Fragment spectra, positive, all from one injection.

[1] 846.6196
low abundance: 77.040 [C6H5+]; 89.059; 117.090; 133.085; 177.110 [C8H17O4+]; 200.950; 202.994; 263.148; 265.170; 284.269; 285.265; 415.342 [C24H47O5+]; 846.610 [C42H88NO15+ (precursor)] | abundant: 283.262 [C18H35O2+]
[M+NH4]+ of C42H84O15; probably CCCCCCCCCCCCCCCC(=O)OCCOCCOCCOCCOCCOCCOCCOCCOCCOCCOCCOCCOCCO or a near isomer. Confidence 0.72. It comes off at 503 s.
Ranked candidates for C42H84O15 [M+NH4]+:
CCCCCCCCCCCCCCCC(=O)OCCOCCOCCOCCOCCOCCOCCOCCOCCOCCOCCOCCOCCO, p=0.72
something else, p=0.28

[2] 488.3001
low abundance: 157.101 [C12H13+]; 199.144; 209.135 [C16H17+]; 319.242; 320.255; 337.254; 338.256; 412.284; 413.271 [C26H37O4+ (H6NNaO2 lost)]; 414.272; 470.292 [C26H41NNaO5+ (H2O lost)]; 471.289; 486.253 | abundant: 488.298 [C26H43NNaO6+ (precursor)]
[M+Na]+ of C26H43NO6, probably glycocholic acid, CC(CCC(=O)NCC(=O)O)C1CCC2C3C(O)CC4CC(O)CCC4(C)C3CC(O)C12C. Class: Steroids and steroid derivatives. Confidence 0.80. It comes off at 287 s.
Ranked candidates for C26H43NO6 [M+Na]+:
glycocholic acid, CC(CCC(=O)NCC(=O)O)C1CCC2C3C(O)CC4CC(O)CCC4(C)C3CC(O)C12C, p=0.80
CC(CCC(=O)NCC(=O)O)C1CCC2C3(O)CCC4CC(O)CCC4(C)C3CC(O)C12C, p=0.03
something else, p=0.17

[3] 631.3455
low abundance: 184.107 [C8H14N3O2+]; 213.083 [C4H13N4O6+]; 215.139 [C10H19N2O3+]; 230.117 [C14H16NO2+]; 244.129 [C10H18N3O4+]; 284.120; 284.146; 431.230 | less abundant: 127.085; 155.082 [C7H11N2O2+]; 233.162 [C9H21N4O3+] | abundant: 183.150 [C10H19N2O+]; 211.145 [C11H19N2O2+]; 330.201
C31H47N6O8+; most likely C31H46N6O8 as [M+H]+. No structure assigned. A better scan would help confirm this. Confidence 0.91. It comes off at 209 s.

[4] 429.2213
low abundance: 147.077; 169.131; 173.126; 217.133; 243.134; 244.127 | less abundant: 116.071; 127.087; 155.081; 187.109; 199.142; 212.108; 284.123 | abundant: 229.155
Fragments with one fitting formula: 116.071 C5H10NO2+. It comes off at 192 s.

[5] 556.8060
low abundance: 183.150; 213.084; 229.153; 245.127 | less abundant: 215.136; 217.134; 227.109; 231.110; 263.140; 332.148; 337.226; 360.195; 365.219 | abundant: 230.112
No confident match or formula. It comes off at 227 s.

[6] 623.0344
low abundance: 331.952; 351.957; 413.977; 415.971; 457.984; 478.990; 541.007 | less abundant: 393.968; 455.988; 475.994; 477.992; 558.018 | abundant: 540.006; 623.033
Tentative formulas, best first: C21H19O22+, score 0.22. It comes off at 459 s.

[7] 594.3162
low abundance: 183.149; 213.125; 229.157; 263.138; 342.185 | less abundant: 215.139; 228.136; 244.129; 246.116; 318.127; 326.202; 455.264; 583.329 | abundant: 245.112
Unassigned. It comes off at 226 s.

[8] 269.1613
low abundance: 83.060 [C4H7N2+]; 93.045 [C5H5N2+]; 110.036 [C4H4N3O+]; 111.076; 119.038; 178.133 [C10H16N3+ (C2H5NO3 lost)] | less abundant: 110.071 [C5H8N3+]; 137.045 [C5H5N4O+] | abundant: 136.062
C12H21N4O3+; most likely C12H20N4O3 as [M+H]+. No structure assigned. Class: Carboxylic acids and derivatives. Confidence 0.89. It comes off at 21 s.

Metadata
Acquired on: maXis
Sample: time: 1 h; treatment: Glycocholic acid; setting: bioreactor
Dataset: Bile Acid Bioreactor Samples
